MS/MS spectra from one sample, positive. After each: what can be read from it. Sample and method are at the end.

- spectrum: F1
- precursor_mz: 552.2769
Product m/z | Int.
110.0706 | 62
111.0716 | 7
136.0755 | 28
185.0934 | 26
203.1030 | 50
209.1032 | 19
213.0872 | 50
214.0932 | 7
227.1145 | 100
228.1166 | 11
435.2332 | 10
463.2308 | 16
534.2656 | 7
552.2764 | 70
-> Likely formula C24H37N7O8 ([M+H]+, ion C24H38N7O8+). Retention 1.6 min.
Peak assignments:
- 552.2764 = precursor
- 534.2656 = C24H36N7O7+ (loss of H2O)
- 435.2332 = C20H31N6O5+
- 209.1032 = C9H13N4O2+
- 136.0755 = C8H10NO+
- 110.0706 = C5H8N3+

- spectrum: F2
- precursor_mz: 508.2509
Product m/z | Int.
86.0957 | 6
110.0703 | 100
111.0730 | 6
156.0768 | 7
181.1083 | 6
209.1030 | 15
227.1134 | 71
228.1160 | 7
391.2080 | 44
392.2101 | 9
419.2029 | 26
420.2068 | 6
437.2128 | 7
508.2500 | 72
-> Likely formula C22H33N7O7 ([M+H]+, ion C22H34N7O7+). Likely class: Polypeptides. Retention 2.2 min.
Peak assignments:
- 508.2500 = precursor
- 437.2128 = C19H29N6O6+ (loss of C3H5NO)
- 419.2029 = C19H27N6O5+ (loss of C3H7NO2)
- 391.2080 = C18H27N6O4+
- 209.1030 = C9H13N4O2+
- 181.1083 = C8H13N4O+
- 156.0768 = C6H10N3O2+
- 110.0703 = C5H8N3+
- 86.0957 = C5H12N+
Candidates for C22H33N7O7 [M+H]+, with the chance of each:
- CC(C)CC(NC(=O)CNC(=O)C1CCC(=O)N1)C(=O)NC(Cc1cnc[nH]1)C(=O)NC(C)C(=O)O (in silico) 0.12
- CCC(C)C(NC(=O)CNC(=O)C1CCC(=O)N1)C(=O)NC(Cc1cnc[nH]1)C(=O)NC(C)C(=O)O (in silico) 0.07
- something else 0.81

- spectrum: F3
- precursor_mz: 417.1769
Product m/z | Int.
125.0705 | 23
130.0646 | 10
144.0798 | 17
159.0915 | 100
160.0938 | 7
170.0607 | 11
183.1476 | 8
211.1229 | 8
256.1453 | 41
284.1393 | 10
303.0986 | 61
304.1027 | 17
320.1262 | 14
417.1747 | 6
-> [M+H]+ of C20H24N4O6; probably O=C(O)CC(NC(=O)C(Cc1c[nH]c2ccccc12)NC(=O)C1CCCN1)C(=O)O or a near isomer. Retention 2.0 min.
Peak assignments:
- 417.1747 = precursor
- 211.1229 = C14H15N2+
- 183.1476 = C10H19N2O+
- 170.0607 = C11H8NO+
- 159.0915 = C10H11N2+
- 144.0798 = C10H10N+
- 130.0646 = C9H8N+
- 125.0705 = C6H9N2O+
Candidates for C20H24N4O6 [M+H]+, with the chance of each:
- O=C(O)CC(NC(=O)C(Cc1c[nH]c2ccccc12)NC(=O)C1CCCN1)C(=O)O 0.74
- something else 0.26

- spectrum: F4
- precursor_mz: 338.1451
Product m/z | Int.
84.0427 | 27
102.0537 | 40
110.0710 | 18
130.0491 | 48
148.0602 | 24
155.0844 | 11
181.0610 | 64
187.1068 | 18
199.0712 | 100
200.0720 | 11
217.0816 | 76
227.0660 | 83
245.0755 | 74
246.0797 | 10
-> By mass alone: 130.0491 C5H8NO3+, 102.0537 C4H8NO2+. Retention 1.4 min.

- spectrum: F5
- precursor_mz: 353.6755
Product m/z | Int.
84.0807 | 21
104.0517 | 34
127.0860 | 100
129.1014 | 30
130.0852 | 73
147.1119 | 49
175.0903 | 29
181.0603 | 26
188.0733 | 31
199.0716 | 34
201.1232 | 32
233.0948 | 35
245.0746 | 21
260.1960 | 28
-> By mass alone: 84.0807 C5H10N+. Retention 1.5 min.

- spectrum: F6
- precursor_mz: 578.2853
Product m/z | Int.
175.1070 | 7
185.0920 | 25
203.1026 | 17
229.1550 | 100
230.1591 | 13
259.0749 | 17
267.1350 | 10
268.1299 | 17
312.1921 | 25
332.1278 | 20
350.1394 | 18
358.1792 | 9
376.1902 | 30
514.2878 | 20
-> Likely formula C24H43N5O9S ([M+H]+, ion C24H44N5O9S+). Retention 2.3 min.
Peak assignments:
- 332.1278 = C13H22N3O5S+
- 229.1550 = C11H21N2O3+
- 203.1026 = C8H15N2O4+
- 185.0920 = C8H13N2O3+
- 175.1070 = C7H15N2O3+

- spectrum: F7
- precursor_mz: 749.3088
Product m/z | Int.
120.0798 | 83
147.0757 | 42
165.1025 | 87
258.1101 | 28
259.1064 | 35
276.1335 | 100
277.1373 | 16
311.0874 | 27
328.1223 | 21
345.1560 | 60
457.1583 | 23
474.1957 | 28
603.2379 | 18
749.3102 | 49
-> Tentative composition C32H45N8O13+. Retention 1.8 min.
Peak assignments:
- 749.3102 = precursor
- 276.1335 = C14H18N3O3+
- 259.1064 = C14H15N2O3+
- 165.1025 = C9H13N2O+
- 147.0757 = C5H11N2O3+
- 120.0798 = C8H10N+
Candidates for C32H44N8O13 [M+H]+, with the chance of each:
- C=C(NC(=O)C(CCC(N)=O)NC(=O)C(N)Cc1ccccc1)C(=O)NC(CCC(=O)O)C(=O)NC(CCC(=O)O)C(=O)NC(CCC(N)=O)C(=O)O (in silico) 0.12
- something else 0.88

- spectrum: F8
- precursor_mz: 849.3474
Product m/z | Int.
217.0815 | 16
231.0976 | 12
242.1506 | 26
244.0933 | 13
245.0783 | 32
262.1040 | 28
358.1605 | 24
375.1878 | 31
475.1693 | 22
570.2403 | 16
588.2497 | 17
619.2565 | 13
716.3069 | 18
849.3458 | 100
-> Tentative composition C33H53N8O18+. Retention 1.3 min.

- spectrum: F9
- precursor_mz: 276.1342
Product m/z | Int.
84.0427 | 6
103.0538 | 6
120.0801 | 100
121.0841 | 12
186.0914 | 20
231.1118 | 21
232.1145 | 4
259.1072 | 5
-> Tentatively Cyclo(S-Phe-S-Gln), NC(=O)CCC1NC(=O)C(Cc2ccccc2)NC1=O or a related isomer (C14H17N3O3, [M+H]+). Likely class: Carboxylic acids and derivatives. Retention 1.4 min.
Peak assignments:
- 259.1072 = C14H15N2O3+ (loss of NH3)
- 231.1118 = C13H15N2O2+ (loss of CH3NO)
- 186.0914 = C12H12NO+ (loss of C2H6N2O2)
- 120.0801 = C8H10N+
- 103.0538 = C8H7+
- 84.0427 = C4H6NO+
Candidates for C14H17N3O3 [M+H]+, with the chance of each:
- Cyclo(S-Phe-S-Gln), NC(=O)CCC1NC(=O)C(Cc2ccccc2)NC1=O 0.66
- something else 0.34

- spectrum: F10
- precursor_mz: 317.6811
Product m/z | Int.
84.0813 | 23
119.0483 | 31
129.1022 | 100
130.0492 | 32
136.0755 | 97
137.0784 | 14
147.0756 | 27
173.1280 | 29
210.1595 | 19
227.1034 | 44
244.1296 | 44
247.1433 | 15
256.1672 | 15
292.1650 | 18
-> By mass alone: 84.0813 C5H10N+. Retention 2.2 min.

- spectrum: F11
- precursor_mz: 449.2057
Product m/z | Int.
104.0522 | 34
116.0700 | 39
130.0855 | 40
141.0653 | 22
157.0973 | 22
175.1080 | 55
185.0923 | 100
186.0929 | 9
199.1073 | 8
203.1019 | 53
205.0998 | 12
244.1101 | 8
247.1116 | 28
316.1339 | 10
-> Tentatively CSCCC(NC(=O)C(NC(=O)C(N)C(C)O)C(C)O)C(=O)N1CCCC1C(=O)O or a related isomer (C18H32N4O7S, [M+H]+). Likely class: Carboxylic acids and derivatives. Retention 1.9 min.
Peak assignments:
- 247.1116 = C10H19N2O3S+
- 203.1019 = C8H15N2O4+
- 199.1073 = C9H15N2O3+
- 185.0923 = C8H13N2O3+
- 175.1080 = C7H15N2O3+
- 157.0973 = C7H13N2O2+
- 141.0653 = C6H9N2O2+
- 130.0855 = C6H12NO2+
- 116.0700 = C5H10NO2+
- 104.0522 = C4H10NS+
Candidates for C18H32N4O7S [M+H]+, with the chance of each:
- CSCCC(NC(=O)C(NC(=O)C(N)C(C)O)C(C)O)C(=O)N1CCCC1C(=O)O 0.60
- something else 0.40

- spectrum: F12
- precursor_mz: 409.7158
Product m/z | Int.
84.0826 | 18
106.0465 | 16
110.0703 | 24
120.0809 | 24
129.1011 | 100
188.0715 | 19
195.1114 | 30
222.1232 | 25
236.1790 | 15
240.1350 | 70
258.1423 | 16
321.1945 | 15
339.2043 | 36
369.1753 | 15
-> By mass alone: 120.0809 C8H10N+. Retention 1.3 min.

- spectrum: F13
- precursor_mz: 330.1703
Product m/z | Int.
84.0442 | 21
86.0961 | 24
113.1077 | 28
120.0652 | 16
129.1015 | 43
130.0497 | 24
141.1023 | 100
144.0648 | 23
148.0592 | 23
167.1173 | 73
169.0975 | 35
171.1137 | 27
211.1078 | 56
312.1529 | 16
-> By mass alone: 144.0648 C6H10NO3+, 130.0497 C5H8NO3+, 120.0652 C4H10NO3+, 113.1077 C6H13N2+, 86.0961 C5H12N+, 84.0442 C4H6NO+. Retention 1.9 min.

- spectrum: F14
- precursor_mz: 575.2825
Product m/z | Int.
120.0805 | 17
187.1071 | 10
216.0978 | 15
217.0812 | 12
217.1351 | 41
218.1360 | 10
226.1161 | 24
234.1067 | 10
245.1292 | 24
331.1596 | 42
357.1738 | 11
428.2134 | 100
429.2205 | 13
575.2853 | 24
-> Tentatively NC(=O)CCC(NC(=O)C1CCCN1C(=O)C1CCCN1C(=O)C(N)Cc1ccccc1)C(=O)NC(CO)C(=O)O or a related isomer (C27H38N6O8, [M+H]+). Likely class: Polypeptides. Retention 2.0 min.
Peak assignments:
- 575.2853 = precursor
- 331.1596 = C13H23N4O6+
- 234.1067 = C8H16N3O5+
- 216.0978 = C8H14N3O4+
- 187.1071 = C8H15N2O3+
- 120.0805 = C8H10N+
Candidates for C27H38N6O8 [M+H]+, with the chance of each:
- NC(=O)CCC(NC(=O)C1CCCN1C(=O)C1CCCN1C(=O)C(N)Cc1ccccc1)C(=O)NC(CO)C(=O)O 0.50
- something else 0.50

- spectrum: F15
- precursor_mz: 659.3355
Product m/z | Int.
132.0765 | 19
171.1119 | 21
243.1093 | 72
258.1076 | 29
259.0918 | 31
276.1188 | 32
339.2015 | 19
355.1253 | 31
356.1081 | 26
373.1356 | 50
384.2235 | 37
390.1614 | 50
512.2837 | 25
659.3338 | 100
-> Likely formula C27H46N8O11 ([M+H]+, ion C27H47N8O11+). Retention 1.9 min.
Peak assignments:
- 659.3338 = precursor
- 373.1356 = C14H21N4O8+
- 171.1119 = C8H15N2O2+
- 132.0765 = C4H10N3O2+
Candidates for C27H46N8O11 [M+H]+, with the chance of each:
- CCC(C)C(N)C(=O)NCC(=O)NC(C(=O)NC(CC(N)=O)C(=O)NC(CCC(N)=O)C(=O)NC(CCC(=O)O)C(=O)O)C(C)C (in silico) 0.16
- something else 0.84

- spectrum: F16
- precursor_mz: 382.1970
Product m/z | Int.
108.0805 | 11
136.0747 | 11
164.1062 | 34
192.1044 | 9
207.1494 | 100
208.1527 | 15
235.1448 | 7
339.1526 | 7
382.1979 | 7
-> Tentative composition C18H28N3O6+. Retention 1.6 min.
Peak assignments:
- 382.1979 = precursor
- 339.1526 = C16H23N2O6+ (loss of C2H5N)
- 235.1448 = C13H19N2O2+
- 207.1494 = C12H19N2O+
- 164.1062 = C10H14NO+
- 136.0747 = C8H10NO+
- 108.0805 = C7H10N+

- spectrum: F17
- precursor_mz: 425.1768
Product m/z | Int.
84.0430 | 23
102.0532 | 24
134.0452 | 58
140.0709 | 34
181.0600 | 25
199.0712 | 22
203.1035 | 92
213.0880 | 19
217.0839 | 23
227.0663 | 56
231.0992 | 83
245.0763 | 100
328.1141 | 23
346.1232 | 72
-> By mass alone: 140.0709 C7H10NO2+, 102.0532 C4H8NO2+. Retention 1.9 min.

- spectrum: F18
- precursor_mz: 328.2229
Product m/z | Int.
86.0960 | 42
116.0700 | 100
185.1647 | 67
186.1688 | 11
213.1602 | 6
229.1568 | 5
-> Tentatively Leu-Val-Pro, CC(C)CC(N)C(=O)NC(C(=O)N1CCCC1C(=O)O)C(C)C or a related isomer (C16H29N3O4, [M+H]+). Likely class: Carboxylic acids and derivatives. Retention 2.0 min.
Peak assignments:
- 213.1602 = C11H21N2O2+
- 185.1647 = C10H21N2O+
- 116.0700 = C5H10NO2+
- 86.0960 = C5H12N+
Candidates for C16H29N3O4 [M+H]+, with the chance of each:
- Ile-Val-Pro, CCC(C)C(N)C(=O)NC(C(=O)N1CCCC1C(=O)O)C(C)C 0.10
- Val-Ile-Pro, CCC(C)C(NC(=O)C(N)C(C)C)C(=O)N1CCCC1C(=O)O 0.08
- Leu-Val-Pro, CC(C)CC(N)C(=O)NC(C(=O)N1CCCC1C(=O)O)C(C)C 0.06
- Val-Leu-Pro, CC(C)CC(NC(=O)C(N)C(C)C)C(=O)N1CCCC1C(=O)O 0.04
- something else 0.72

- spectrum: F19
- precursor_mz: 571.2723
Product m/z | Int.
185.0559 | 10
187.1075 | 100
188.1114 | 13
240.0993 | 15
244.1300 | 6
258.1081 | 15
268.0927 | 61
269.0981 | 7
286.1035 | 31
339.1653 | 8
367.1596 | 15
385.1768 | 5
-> Likely formula C24H38N6O10 ([M+H]+, ion C24H39N6O10+). Retention 2.0 min.
Peak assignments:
- 268.0927 = C11H14N3O5+
- 258.1081 = C10H16N3O5+
- 187.1075 = C8H15N2O3+

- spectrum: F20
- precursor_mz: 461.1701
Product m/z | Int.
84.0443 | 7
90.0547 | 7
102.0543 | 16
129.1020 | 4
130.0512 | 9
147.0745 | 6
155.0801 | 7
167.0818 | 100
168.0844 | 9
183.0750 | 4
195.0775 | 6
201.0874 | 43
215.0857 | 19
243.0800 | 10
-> Tentative composition C18H29N4O8S+. Retention 2.3 min.
Peak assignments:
- 201.0874 = C8H13N2O4+
- 195.0775 = C6H15N2O3S+
- 183.0750 = C8H11N2O3+
- 167.0818 = C8H11N2O2+
- 155.0801 = C7H11N2O2+
- 147.0745 = C5H11N2O3+
- 129.1020 = C6H13N2O+
- 102.0543 = C4H8NO2+
- 90.0547 = C3H8NO2+
- 84.0443 = C4H6NO+

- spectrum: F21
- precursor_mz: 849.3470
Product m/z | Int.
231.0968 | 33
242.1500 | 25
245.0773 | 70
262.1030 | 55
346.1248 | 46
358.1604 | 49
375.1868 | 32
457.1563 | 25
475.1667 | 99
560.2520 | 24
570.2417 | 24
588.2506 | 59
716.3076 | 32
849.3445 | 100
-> Tentative composition C33H53N8O18+. Retention 1.9 min.

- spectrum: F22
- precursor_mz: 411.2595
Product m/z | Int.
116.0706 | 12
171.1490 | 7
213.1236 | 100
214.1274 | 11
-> [M+H]+ of C20H34N4O5; probably CC(C)C(N)C(=O)NC(C(=O)N1CCCC1C(=O)N1CCCC1C(=O)O)C(C)C or a near isomer. Likely class: Polypeptides. Retention 1.7 min.
Peak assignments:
- 213.1236 = C10H17N2O3+
- 171.1490 = C9H19N2O+
- 116.0706 = C5H10NO2+
Candidates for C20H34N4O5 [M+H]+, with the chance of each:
- CC(C)C(N)C(=O)NC(C(=O)N1CCCC1C(=O)N1CCCC1C(=O)O)C(C)C 0.78
- something else 0.22

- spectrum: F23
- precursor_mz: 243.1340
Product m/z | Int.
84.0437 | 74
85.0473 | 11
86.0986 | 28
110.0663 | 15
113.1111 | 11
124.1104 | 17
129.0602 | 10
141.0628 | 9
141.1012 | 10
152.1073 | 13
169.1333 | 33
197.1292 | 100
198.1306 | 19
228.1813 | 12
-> Likely formula C11H18N2O4 ([M+H]+, ion C11H19N2O4+). Retention 2.2 min.

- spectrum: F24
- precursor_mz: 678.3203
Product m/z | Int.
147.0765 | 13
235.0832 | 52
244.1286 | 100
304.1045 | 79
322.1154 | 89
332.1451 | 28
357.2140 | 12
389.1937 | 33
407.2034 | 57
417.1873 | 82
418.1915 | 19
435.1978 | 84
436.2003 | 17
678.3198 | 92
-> Tentative composition C29H44N9O10+. Retention 1.8 min.
Peak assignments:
- 678.3198 = precursor
- 147.0765 = C5H11N2O3+

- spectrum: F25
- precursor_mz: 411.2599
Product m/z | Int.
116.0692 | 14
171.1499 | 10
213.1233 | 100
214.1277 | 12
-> [M+H]+ of C20H34N4O5; probably CC(C)C(N)C(=O)NC(C(=O)N1CCCC1C(=O)N1CCCC1C(=O)O)C(C)C or a near isomer. Likely class: Polypeptides. Retention 2.3 min.
Peak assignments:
- 213.1233 = C10H17N2O3+
- 116.0692 = C5H10NO2+
Candidates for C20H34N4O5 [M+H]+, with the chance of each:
- CC(C)C(N)C(=O)NC(C(=O)N1CCCC1C(=O)N1CCCC1C(=O)O)C(C)C 0.78
- something else 0.22

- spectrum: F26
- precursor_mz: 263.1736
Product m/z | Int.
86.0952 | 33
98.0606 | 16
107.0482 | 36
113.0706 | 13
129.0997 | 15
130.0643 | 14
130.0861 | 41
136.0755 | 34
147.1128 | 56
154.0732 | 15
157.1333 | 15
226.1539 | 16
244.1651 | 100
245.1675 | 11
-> By mass alone: 130.0643 C9H8N+, 113.0706 C5H9N2O+, 98.0606 C5H8NO+, 86.0952 C5H12N+. Retention 2.2 min.

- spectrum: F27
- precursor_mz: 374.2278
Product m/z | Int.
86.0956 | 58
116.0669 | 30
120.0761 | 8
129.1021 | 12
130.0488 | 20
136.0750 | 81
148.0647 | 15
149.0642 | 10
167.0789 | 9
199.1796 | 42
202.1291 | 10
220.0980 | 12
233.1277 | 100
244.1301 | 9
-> Likely formula C17H31N3O6 ([M+H]+, ion C17H32N3O6+). This scan alone may not settle the call. Retention 1.6 min.
Peak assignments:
- 244.1301 = C15H18NO2+
- 199.1796 = C11H23N2O+
- 136.0750 = C8H10NO+
- 130.0488 = C5H8NO3+
- 129.1021 = C6H13N2O+
- 120.0761 = C3H10N3O2+
- 86.0956 = C5H12N+
Candidates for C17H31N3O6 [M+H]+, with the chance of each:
- Leu-Leu-Glu, CC(C)CC(N)C(=O)NC(CC(C)C)C(=O)NC(CCC(=O)O)C(=O)O 0.16
- Ile-Ile-Glu, CCC(C)C(N)C(=O)NC(C(=O)NC(CCC(=O)O)C(=O)O)C(C)CC 0.09
- Leu-Ile-Glu, CCC(C)C(NC(=O)C(N)CC(C)C)C(=O)NC(CCC(=O)O)C(=O)O 0.06
- Ile-Leu-Glu, CCC(C)C(N)C(=O)NC(CC(C)C)C(=O)NC(CCC(=O)O)C(=O)O 0.06
- something else 0.63

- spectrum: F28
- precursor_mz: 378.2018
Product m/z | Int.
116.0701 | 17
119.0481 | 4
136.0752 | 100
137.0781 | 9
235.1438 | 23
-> [M+H]+ of C19H27N3O5; probably Tyr-Val-Pro, CC(C)C(NC(=O)C(N)Cc1ccc(O)cc1)C(=O)N1CCCC1C(=O)O or a near isomer. Likely class: Carboxylic acids and derivatives. Retention 1.9 min.
Peak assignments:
- 235.1438 = C13H19N2O2+
- 136.0752 = C8H10NO+
- 119.0481 = C8H7O+
- 116.0701 = C5H10NO2+
Candidates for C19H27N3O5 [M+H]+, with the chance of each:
- Tyr-Val-Pro, CC(C)C(NC(=O)C(N)Cc1ccc(O)cc1)C(=O)N1CCCC1C(=O)O 0.79
- something else 0.21

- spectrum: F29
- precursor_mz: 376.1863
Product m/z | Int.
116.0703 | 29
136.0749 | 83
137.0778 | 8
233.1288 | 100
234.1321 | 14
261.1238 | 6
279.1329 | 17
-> Tentatively Pro-Tyr-Pro, O=C(NC(Cc1ccc(O)cc1)C(=O)N1CCCC1C(=O)O)C1CCCN1 or a related isomer (C19H25N3O5, [M+H]+). Likely class: Polypeptides. Retention 1.4 min.
Peak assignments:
- 279.1329 = C14H19N2O4+ (loss of C5H7NO)
- 261.1238 = C14H17N2O3+
- 233.1288 = C13H17N2O2+
- 136.0749 = C8H10NO+
- 116.0703 = C5H10NO2+
Candidates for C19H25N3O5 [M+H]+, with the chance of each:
- Pro-Tyr-Pro, O=C(NC(Cc1ccc(O)cc1)C(=O)N1CCCC1C(=O)O)C1CCCN1 0.64
- Tyr-Pro-Pro, NC(Cc1ccc(O)cc1)C(=O)N1CCCC1C(=O)N1CCCC1C(=O)O 0.08
- something else 0.28

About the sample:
Source: Staphylococcus aureus
Instrument: impact
Sample metadata: method: positive polarity, MS2; strain: LAC; time: 1.0 h; medium: CA-MHB
Project: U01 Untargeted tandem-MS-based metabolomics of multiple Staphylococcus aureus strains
